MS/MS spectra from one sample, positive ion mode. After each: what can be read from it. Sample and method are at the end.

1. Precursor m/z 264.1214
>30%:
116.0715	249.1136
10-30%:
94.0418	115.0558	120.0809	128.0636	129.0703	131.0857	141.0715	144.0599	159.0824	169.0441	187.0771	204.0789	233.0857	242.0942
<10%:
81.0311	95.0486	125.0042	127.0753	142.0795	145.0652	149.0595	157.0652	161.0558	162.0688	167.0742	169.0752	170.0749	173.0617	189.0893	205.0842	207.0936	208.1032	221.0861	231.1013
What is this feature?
Small ions: 116.0715 C5H10NO2+. Ranked ion formulas (unconfirmed): C14H18NO4+, score 0.40. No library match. tR 169 s.

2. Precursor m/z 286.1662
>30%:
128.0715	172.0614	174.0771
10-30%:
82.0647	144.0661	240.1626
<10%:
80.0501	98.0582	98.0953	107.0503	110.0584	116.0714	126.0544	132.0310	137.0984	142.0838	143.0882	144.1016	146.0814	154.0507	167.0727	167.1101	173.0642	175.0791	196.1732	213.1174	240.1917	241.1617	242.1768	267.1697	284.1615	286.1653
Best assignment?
Ion formula probably C14H24NO5+. tR 169 s.
Peaks:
82.0647 = C5H8N+
126.0544 = C6H8NO2+
128.0715 = C6H10NO2+
144.0661 = C6H10NO3+
146.0814 = C6H12NO3+
154.0507 = C7H8NO3+
172.0614 = C7H10NO4+
174.0771 = C7H12NO4+
240.1626 = C13H22NO3+ loss of CH2O2
242.1768 = C13H24NO3+ loss of CO2
286.1653 = precursor

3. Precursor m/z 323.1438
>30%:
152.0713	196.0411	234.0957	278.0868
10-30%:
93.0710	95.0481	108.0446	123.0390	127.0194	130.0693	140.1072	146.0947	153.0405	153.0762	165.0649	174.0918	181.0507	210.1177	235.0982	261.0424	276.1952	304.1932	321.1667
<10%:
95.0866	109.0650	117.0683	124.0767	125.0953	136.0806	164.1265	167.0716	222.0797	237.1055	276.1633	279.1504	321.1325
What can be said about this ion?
Losses from the precursor: C2H7N to 278.0868. Small ions: 95.0866 C7H11+, 93.0710 C7H9+. No formula scored well. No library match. tR 180 s.

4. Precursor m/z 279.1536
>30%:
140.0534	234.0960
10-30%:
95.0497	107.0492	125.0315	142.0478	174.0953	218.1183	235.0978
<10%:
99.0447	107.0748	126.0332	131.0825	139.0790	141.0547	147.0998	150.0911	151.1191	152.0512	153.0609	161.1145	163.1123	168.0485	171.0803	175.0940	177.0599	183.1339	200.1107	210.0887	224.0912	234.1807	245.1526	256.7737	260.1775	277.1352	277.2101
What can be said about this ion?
Losses from the precursor: C2H7N to 234.0960. Ranked ion formulas (unconfirmed): C15H23N2OS+, score 0.30. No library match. tR 184 s.

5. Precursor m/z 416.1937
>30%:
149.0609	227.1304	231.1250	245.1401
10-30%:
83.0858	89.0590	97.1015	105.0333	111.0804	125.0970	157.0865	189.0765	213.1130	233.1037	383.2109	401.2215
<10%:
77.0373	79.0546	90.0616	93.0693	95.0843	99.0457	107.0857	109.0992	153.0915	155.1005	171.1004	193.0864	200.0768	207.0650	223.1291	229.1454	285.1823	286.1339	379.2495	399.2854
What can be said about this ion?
C19H30NO9+; most likely C19H26O9 as [M+NH4]+. No structure assigned. Class: Benzene and substituted derivatives. A better scan would help confirm this. tR 205 s.
Ranked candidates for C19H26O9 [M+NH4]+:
O=C(CCC(=O)OCCOCCOC(=O)c1ccccc1)OCCOCCO (in silico) 19%
something else 81%
Peaks:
79.0546 = C6H7+
83.0858 = C6H11+
89.0590 = C4H9O2+
93.0693 = C7H9+
97.1015 = C7H13+
99.0457 = C5H7O2+
105.0333 = C7H5O+
107.0857 = C8H11+
111.0804 = C7H11O+
125.0970 = C8H13O+
149.0609 = C9H9O2+
153.0915 = C9H13O2+
157.0865 = C8H13O3+
189.0765 = C8H13O5+
193.0864 = C11H13O3+
200.0768 = C5H14NO7+
207.0650 = C11H11O4+
213.1130 = C11H17O4+
227.1304 = C12H19O4+
229.1454 = C12H21O4+
231.1250 = C11H19O5+
233.1037 = C10H17O6+
245.1401 = C12H21O5+

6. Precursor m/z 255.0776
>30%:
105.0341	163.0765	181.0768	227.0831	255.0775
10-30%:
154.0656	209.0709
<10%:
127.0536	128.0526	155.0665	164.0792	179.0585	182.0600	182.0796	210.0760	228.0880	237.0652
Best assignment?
Ion formula probably C14H11N2O3+. tR 210 s.
Peaks:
105.0341 = C7H5O+
127.0536 = C10H7+
154.0656 = C11H8N+
181.0768 = C12H9N2+ loss of C2H2O3
209.0709 = C13H9N2O+ loss of CH2O2
227.0831 = C13H11N2O2+ loss of CO
237.0652 = C14H9N2O2+ loss of H2O
255.0775 = precursor

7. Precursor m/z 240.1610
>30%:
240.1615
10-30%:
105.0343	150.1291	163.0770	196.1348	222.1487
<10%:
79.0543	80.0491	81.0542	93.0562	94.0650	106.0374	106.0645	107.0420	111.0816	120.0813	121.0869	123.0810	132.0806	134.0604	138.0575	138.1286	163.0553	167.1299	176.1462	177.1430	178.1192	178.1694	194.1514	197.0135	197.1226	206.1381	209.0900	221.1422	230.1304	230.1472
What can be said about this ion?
Ion formula probably C13H22NO3+. tR 229 s.
Peaks:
79.0543 = C6H7+
80.0491 = C5H6N+
93.0562 = C3H9O3+
94.0650 = C6H8N+
105.0343 = C7H5O+
106.0645 = C7H8N+
111.0816 = C7H11O+
120.0813 = C8H10N+
121.0869 = C5H13O3+
123.0810 = C8H11O+
132.0806 = C9H10N+
138.1286 = C9H16N+
150.1291 = C10H16N+ loss of C3H6O3
163.0770 = C10H11O2+ loss of C3H11NO
196.1348 = C11H18NO2+ loss of C2H4O
222.1487 = C13H20NO2+ loss of H2O
240.1615 = precursor

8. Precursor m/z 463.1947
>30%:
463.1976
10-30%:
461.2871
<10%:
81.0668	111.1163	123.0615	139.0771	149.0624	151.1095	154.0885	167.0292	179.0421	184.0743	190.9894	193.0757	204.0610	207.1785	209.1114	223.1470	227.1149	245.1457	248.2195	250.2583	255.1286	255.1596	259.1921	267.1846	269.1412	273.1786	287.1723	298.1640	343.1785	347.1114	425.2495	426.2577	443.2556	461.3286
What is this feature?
Small ions: 154.0885 C8H12NO2+, 111.1163 C8H15+. No formula scored well. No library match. tR 245 s.

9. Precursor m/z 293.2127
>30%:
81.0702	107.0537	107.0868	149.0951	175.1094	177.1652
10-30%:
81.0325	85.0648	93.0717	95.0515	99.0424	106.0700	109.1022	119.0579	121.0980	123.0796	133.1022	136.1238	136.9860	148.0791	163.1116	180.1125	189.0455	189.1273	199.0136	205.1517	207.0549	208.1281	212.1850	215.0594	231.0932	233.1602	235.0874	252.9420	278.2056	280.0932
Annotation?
Ion formula probably C18H29O3+. Some main peaks are unassigned, so the spectrum may be mixed. tR 249 s.

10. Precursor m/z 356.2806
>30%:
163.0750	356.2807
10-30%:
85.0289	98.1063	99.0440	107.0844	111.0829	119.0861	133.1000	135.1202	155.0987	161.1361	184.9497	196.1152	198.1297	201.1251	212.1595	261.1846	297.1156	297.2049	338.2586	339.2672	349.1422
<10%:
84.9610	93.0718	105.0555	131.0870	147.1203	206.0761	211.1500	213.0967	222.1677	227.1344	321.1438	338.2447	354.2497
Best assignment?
Ion formula probably C20H38NO4+. tR 250 s.

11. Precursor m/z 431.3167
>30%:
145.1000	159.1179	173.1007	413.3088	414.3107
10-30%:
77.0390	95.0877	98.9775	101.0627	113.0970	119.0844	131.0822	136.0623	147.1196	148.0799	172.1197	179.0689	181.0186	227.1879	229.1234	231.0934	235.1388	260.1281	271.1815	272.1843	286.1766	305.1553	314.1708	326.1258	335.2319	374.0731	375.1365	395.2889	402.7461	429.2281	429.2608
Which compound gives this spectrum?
The ion is C27H43O4+. Some main peaks are unassigned, so the spectrum may be mixed. tR 250 s.

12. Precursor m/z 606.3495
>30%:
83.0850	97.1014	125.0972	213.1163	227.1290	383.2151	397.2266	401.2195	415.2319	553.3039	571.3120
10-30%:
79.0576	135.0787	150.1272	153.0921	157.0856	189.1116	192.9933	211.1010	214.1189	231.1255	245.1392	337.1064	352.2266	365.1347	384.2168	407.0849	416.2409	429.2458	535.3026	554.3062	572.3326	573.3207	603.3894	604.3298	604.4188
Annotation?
The ion is C29H52NO12+. A better scan would help confirm this. tR 258 s.
Peaks:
83.0850 = C6H11+
97.1014 = C7H13+
125.0972 = C8H13O+
150.1272 = C10H16N+
153.0921 = C9H13O2+
157.0856 = C8H13O3+
189.1116 = C9H17O4+
227.1290 = C12H19O4+
231.1255 = C11H19O5+
245.1392 = C12H21O5+
397.2266 = C21H33O7+
401.2195 = C20H33O8+
415.2319 = C21H35O8+
553.3039 = C29H45O10+ loss of 2 H2O + NH3
571.3120 = C29H47O11+ loss of H2O + NH3

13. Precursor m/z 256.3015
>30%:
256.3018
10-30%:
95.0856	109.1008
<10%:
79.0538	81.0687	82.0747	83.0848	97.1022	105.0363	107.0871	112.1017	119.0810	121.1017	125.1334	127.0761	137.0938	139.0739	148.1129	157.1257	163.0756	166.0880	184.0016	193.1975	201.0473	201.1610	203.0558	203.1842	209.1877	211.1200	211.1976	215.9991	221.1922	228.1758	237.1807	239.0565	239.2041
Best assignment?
Ranked ion formulas (unconfirmed): C17H38N+, score 0.46. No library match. tR 294 s.

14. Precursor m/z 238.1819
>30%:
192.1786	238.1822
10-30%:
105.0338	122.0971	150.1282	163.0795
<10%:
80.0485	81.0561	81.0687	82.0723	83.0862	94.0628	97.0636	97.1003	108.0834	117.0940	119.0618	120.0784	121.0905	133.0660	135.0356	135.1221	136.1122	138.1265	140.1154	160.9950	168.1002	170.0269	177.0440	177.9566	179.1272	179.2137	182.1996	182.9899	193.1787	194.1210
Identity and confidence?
Ion formula probably C14H24NO2+. tR 305 s.

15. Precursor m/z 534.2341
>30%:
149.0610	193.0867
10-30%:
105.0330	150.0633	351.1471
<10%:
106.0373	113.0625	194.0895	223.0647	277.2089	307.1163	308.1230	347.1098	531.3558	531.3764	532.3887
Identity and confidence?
C27H36NO10+; most likely C27H32O10 as [M+NH4]+. No structure assigned. tR 308 s.
Ranked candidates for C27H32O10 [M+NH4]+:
O=C(CCCC(=O)OCCOCCOC(=O)c1ccccc1)OCCOCCOC(=O)c1ccccc1 (in silico) 17%
CC(CC(=O)OCCOCCOC(=O)c1ccccc1)C(=O)OCCOCCOC(=O)c1ccccc1 (in silico) 3%
something else 80%
Peaks:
105.0330 = C7H5O+
149.0610 = C9H9O2+
193.0867 = C11H13O3+
307.1163 = C16H19O6+
351.1471 = C18H23O7+

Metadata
Sample origin: Homo sapiens
MS platform: maXis
Preparation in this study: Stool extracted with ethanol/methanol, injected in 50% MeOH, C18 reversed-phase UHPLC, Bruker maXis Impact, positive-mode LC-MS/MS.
Sample: recent antibiotic use: <1 month; clinical group: rotavirus vaccine non-responder; material: stool; extract: ethanol extraction
Dataset: CMI - UVA Fecal Metabolomics 10.11.2018
Keywords: CMI, GNPS, Fecal, Metabolomics
Repository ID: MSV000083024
